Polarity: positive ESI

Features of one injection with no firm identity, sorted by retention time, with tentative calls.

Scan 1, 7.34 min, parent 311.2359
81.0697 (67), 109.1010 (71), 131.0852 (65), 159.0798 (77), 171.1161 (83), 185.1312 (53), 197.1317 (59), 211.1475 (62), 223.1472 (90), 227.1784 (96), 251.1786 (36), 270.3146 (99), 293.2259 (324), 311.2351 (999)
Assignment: Mass differences fit H2O to 293.2259. Small ions: 171.1161 C13H15+, 131.0852 C10H11+, 109.1010 C8H13+, 81.0697 C6H9+. No formula scored well. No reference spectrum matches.

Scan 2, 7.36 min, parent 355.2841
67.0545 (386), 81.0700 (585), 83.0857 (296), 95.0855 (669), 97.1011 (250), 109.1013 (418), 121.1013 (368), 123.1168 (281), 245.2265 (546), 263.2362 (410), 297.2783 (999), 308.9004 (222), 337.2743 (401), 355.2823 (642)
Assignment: Likely formula C21H38O4 ([M+H]+, ion C21H39O4+).
Peak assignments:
  m/z 67.0545 C5H7+
  m/z 81.0700 C6H9+
  m/z 83.0857 C6H11+
  m/z 95.0855 C7H11+
  m/z 97.1011 C7H13+
  m/z 109.1013 C8H13+
  m/z 121.1013 C9H13+
  m/z 123.1168 C9H15+
  m/z 245.2265 C18H29+
  m/z 263.2362 C18H31O+ (C3H8O3 lost)
  m/z 297.2783 C19H37O2+ (C2H2O2 lost)
  m/z 337.2743 C21H37O3+ (H2O lost)
  m/z 355.2823 precursor

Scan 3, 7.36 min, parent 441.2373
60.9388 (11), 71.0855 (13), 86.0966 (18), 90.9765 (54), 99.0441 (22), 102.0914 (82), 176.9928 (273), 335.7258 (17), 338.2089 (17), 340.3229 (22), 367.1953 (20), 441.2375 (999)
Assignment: [M+Na]+ of C21H39O6P; a weak lead is CPA(18:1(9Z)/0:0), CCCCCCCCC=CCCCCCCCC(=O)OCC1COP(=O)(O)O1 or something close to it. This scan alone may not settle the call.
Candidates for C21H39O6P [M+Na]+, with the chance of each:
  CPA(18:1(9Z)/0:0), CCCCCCCCC=CCCCCCCCC(=O)OCC1COP(=O)(O)O1 64%
  other 36%
Peak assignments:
  m/z 71.0855 C5H11+
  m/z 99.0441 C5H7O2+
  m/z 176.9928 C3H7NaO5P+
  m/z 441.2375 precursor

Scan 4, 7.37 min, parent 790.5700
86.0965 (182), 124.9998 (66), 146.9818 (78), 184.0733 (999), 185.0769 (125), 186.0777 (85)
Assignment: Best ion formula, uncertain: C44H82NNaO7P+. Class: Glycerophospholipids.
Peak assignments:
  m/z 86.0965 C5H12N+
  m/z 146.9818 C2H5NaO4P+

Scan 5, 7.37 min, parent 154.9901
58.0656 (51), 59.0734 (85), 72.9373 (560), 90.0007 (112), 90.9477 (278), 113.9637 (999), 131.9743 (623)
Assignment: Likely inorganic or metal-containing ion.

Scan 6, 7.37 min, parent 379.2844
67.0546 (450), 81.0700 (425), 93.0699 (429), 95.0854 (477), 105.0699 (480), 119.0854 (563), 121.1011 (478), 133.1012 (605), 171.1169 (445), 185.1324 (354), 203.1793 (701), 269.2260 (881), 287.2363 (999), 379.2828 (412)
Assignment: Likely formula C23H38O4 ([M+H]+, ion C23H39O4+). Class: Glycerolipids.
Peak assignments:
  m/z 67.0546 C5H7+
  m/z 81.0700 C6H9+
  m/z 93.0699 C7H9+
  m/z 95.0854 C7H11+
  m/z 105.0699 C8H9+
  m/z 119.0854 C9H11+
  m/z 121.1011 C9H13+
  m/z 133.1012 C10H13+
  m/z 171.1169 C13H15+
  m/z 185.1324 C14H17+
  m/z 203.1793 C15H23+
  m/z 269.2260 C20H29+
  m/z 287.2363 C20H31O+ (C3H8O3 lost)
  m/z 379.2828 precursor

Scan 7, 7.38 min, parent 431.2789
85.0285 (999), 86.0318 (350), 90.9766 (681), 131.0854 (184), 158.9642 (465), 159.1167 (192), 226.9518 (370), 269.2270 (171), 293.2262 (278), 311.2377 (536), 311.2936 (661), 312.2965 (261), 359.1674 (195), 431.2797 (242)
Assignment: Mass differences fit C6H10O5 to 269.2270. Small ions: 159.1167 C12H15+, 131.0854 C10H11+, 85.0285 C4H5O2+. No formula scored well. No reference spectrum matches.

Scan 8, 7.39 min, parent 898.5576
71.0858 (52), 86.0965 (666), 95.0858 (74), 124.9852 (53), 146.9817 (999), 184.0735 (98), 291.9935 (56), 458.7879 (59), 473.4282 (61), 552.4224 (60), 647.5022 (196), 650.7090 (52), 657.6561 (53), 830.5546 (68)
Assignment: Small ions: 95.0858 C7H11+, 86.0965 C5H12N+, 71.0858 C5H11+. No formula scored well. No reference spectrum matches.

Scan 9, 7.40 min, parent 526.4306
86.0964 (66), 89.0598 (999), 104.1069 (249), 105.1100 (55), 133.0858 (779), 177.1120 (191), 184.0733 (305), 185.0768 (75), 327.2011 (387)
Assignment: Small ions: 133.0858 C6H13O3+, 104.1069 C5H14NO+, 89.0598 C4H9O2+, 86.0964 C5H12N+. No formula scored well. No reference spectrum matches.

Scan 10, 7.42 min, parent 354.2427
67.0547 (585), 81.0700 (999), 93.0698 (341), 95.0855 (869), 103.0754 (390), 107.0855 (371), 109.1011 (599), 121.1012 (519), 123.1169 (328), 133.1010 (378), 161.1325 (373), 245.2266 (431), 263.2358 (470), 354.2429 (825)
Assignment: Tentative formulas, best first: C23H32NO2+ (score 0.88, explains 96%). Assuming C23H32NO2+: fragments: 245.2266 C18H29+, 161.1325 C12H17+, 133.1010 C10H13+, 123.1169 C9H15+, 121.1012 C9H13+, 109.1011 C8H13+, 107.0855 C8H11+, 103.0754 C5H11O2+, 95.0855 C7H11+, 93.0698 C7H9+, 81.0700 C6H9+, 67.0547 C5H7+. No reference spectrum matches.

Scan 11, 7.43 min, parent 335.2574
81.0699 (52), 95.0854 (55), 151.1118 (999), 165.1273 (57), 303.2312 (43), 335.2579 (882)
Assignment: Likely formula C21H34O3 ([M+H]+, ion C21H35O3+).
Candidates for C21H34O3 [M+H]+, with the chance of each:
  CCCc1oc(C=CCCCCCCCCC(=O)OC)c(C)c1C (in silico) 16%
  COC(=O)CC(C)CCC1(C)C2=C(CCC1C)C(C)(C)C(=O)CC2 3%
  other 81%
Peak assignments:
  m/z 81.0699 C6H9+
  m/z 95.0854 C7H11+
  m/z 151.1118 C10H15O+
  m/z 165.1273 C11H17O+
  m/z 303.2312 C20H31O2+ (CH4O lost)
  m/z 335.2579 precursor

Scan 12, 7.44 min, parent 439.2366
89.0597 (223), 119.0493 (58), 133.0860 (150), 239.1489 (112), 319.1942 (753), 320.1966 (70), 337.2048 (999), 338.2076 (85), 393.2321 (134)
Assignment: Mass differences fit CH2O2 to 393.2321. Small ions: 133.0860 C6H13O3+, 89.0597 C4H9O2+. No formula scored well. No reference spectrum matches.

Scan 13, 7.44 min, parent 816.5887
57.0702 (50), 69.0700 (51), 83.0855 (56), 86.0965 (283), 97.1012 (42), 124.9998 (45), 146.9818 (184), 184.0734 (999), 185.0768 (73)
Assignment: Best ion formula, uncertain: C46H84NNaO7P+.
Peak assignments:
  m/z 57.0702 C4H9+
  m/z 69.0700 C5H9+
  m/z 83.0855 C6H11+
  m/z 86.0965 C5H12N+
  m/z 97.1012 C7H13+
  m/z 146.9818 C2H5NaO4P+

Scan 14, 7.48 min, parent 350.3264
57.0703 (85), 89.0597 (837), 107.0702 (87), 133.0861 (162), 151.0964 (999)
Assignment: [M+NH4]+ of C19H40O4; a weak lead is 2-[2-(2-tridecoxyethoxy)ethoxy]ethanol, CCCCCCCCCCCCCOCCOCCOCCO or something close to it. Class: Organooxygen compounds.
Candidates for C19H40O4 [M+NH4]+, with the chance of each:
  2-[2-(2-tridecoxyethoxy)ethoxy]ethanol, CCCCCCCCCCCCCOCCOCCOCCO 50%
  2-[2-(2-tridecan-2-yloxyethoxy)ethoxy]ethanol, CCCCCCCCCCCC(C)OCCOCCOCCO 9%
  other 41%
Peak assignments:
  m/z 57.0703 C4H9+
  m/z 107.0702 C4H11O3+
  m/z 151.0964 C6H15O4+

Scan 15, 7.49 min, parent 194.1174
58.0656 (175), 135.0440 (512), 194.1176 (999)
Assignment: Tentatively (4-carboxyphenyl)methyl-trimethylazanium, C[N+](C)(C)Cc1ccc(C(=O)O)cc1 (C11H16NO2, [M]+).
Candidates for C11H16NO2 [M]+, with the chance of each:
  (4-carboxyphenyl)methyl-trimethylazanium, C[N+](C)(C)Cc1ccc(C(=O)O)cc1 58%
  (3-carboxyphenyl)methyl-trimethylazanium, C[N+](C)(C)Cc1cccc(C(=O)O)c1 6%
  other 36%
Peak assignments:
  m/z 58.0656 C3H8N+
  m/z 135.0440 C8H7O2+ (C3H9N lost)
  m/z 194.1176 precursor

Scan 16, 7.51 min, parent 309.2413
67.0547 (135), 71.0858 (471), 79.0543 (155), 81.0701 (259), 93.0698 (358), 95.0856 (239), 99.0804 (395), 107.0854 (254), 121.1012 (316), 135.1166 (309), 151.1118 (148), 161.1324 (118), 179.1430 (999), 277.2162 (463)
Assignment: Tentatively the lipid FA 18:3;O methyl ester (C19H32O3, [M+H]+).
Peak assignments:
  m/z 67.0547 C5H7+
  m/z 71.0858 C5H11+
  m/z 79.0543 C6H7+
  m/z 81.0701 C6H9+
  m/z 93.0698 C7H9+
  m/z 95.0856 C7H11+
  m/z 99.0804 C6H11O+
  m/z 107.0854 C8H11+
  m/z 121.1012 C9H13+
  m/z 135.1166 C10H15+
  m/z 151.1118 C10H15O+
  m/z 161.1324 C12H17+
  m/z 179.1430 C12H19O+
  m/z 277.2162 C18H29O2+ (CH4O lost)

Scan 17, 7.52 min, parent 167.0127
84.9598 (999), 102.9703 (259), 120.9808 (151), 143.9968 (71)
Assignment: Likely inorganic or metal-containing ion.

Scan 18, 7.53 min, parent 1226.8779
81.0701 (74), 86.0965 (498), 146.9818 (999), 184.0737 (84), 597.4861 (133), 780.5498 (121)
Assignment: Small ions: 86.0965 C5H12N+, 81.0701 C6H9+. No formula scored well. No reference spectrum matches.

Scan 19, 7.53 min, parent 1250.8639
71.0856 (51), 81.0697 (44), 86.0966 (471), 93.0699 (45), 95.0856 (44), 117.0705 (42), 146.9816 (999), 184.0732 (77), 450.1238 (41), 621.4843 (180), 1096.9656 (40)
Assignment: Small ions: 86.0966 C5H12N+, 71.0856 C5H11+. No formula scored well. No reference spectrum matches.

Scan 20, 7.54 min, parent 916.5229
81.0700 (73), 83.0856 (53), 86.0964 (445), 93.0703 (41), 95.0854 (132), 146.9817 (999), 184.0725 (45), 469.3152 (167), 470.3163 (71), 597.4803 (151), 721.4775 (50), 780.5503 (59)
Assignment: Small ions: 95.0854 C7H11+, 86.0964 C5H12N+, 83.0856 C6H11+, 81.0700 C6H9+. No formula scored well. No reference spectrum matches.

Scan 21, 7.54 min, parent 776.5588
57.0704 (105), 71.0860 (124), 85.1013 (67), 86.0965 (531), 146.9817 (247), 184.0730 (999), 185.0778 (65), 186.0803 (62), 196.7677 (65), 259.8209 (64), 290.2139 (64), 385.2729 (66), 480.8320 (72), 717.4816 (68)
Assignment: Best ion formula, uncertain: C45H79NO7P+.
Peak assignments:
  m/z 57.0704 C4H9+
  m/z 71.0860 C5H11+
  m/z 85.1013 C6H13+
  m/z 86.0965 C5H12N+
  m/z 184.0730 C5H15NO4P+

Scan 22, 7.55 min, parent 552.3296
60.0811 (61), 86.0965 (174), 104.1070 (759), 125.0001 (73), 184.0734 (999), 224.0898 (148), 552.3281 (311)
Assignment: Tentatively the lipid LPC 18:2;O2 (C26H50NO9P, [M+H]+).
Peak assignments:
  m/z 60.0811 C3H10N+
  m/z 86.0965 C5H12N+
  m/z 104.1070 C5H14NO+
  m/z 125.0001 C2H6O4P+
  m/z 184.0734 C5H15NO4P+
  m/z 552.3281 precursor

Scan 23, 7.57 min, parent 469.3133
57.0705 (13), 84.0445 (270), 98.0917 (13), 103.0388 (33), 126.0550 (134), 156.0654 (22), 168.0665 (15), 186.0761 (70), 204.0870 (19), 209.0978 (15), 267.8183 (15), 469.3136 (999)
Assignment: Ion formula C24H46NaO7+; adduct and structure open. This ion alone may not settle the call.

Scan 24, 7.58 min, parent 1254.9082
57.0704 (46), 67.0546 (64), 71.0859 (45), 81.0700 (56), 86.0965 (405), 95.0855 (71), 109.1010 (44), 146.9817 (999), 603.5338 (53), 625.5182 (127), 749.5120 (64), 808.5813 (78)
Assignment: Small ions: 95.0855 C7H11+, 86.0965 C5H12N+, 81.0700 C6H9+, 67.0546 C5H7+. No formula scored well. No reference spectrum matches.

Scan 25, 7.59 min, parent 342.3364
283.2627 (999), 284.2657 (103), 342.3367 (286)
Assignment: [M]+ of C21H44NO2; a weak lead is hexadecanoylcholine, CCCCCCCCCCCCCCCC(=O)OCC[N+](C)(C)C or something close to it. Class: Organonitrogen compounds.
Candidates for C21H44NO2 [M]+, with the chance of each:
  hexadecanoylcholine, CCCCCCCCCCCCCCCC(=O)OCC[N+](C)(C)C 67%
  other 33%
Peak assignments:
  m/z 283.2627 C18H35O2+ (C3H9N lost)
  m/z 342.3367 precursor

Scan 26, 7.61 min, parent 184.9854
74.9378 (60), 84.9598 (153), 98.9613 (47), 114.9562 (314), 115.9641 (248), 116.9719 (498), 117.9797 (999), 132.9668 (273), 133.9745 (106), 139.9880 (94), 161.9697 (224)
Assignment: Likely inorganic or metal-containing ion.

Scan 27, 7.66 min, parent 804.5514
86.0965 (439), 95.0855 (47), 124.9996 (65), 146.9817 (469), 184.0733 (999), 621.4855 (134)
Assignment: Best ion formula, uncertain: C44H80NNaO8P+. Class: Glycerophospholipids.
Peak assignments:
  m/z 86.0965 C5H12N+
  m/z 95.0855 C7H11+
  m/z 146.9817 C2H5NaO4P+

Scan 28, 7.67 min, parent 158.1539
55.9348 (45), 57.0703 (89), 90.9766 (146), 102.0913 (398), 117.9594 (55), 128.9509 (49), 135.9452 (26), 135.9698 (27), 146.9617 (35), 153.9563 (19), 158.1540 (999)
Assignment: Likely formula C9H19NO ([M+H]+, ion C9H20NO+). This scan alone may not settle the call.
Peak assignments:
  m/z 57.0703 C4H9+
  m/z 102.0913 C5H12NO+ (C4H8 lost)
  m/z 158.1540 precursor

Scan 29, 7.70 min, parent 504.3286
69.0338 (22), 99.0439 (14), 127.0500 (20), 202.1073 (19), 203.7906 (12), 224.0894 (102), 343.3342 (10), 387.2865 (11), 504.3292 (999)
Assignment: Likely formula C27H47NO6 ([M+Na]+, ion C27H47NNaO6+).
Peak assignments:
  m/z 69.0338 C4H5O+
  m/z 99.0439 C5H7O2+
  m/z 202.1073 C9H16NO4+
  m/z 224.0894 C9H15NNaO4+
  m/z 387.2865 C23H40NaO3+
  m/z 504.3292 precursor
